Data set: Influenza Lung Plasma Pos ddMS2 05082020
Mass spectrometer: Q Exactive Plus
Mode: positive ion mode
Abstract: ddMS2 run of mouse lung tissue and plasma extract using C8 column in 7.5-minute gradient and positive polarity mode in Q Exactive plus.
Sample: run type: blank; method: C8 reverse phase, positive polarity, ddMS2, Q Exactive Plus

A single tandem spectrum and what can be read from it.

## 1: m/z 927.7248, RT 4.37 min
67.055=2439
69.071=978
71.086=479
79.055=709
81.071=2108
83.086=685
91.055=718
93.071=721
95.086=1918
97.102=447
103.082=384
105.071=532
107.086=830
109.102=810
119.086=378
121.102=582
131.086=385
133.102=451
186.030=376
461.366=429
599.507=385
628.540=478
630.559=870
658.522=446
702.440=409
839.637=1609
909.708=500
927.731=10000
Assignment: Small ions: 133.102 C10H13+, 131.086 C10H11+, 121.102 C9H13+, 119.086 C9H11+, 109.102 C8H13+, 107.086 C8H11+, 105.071 C8H9+, 97.102 C7H13+, 95.086 C7H11+, 93.071 C7H9+, 91.055 C7H7+, 83.086 C6H11+, 81.071 C6H9+, 79.055 C6H7+, 71.086 C5H11+, 69.071 C5H9+, 67.055 C5H7+. Commonly read as 91.055 (benzyl or tropylium), though other structures fit. No formula scored well. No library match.
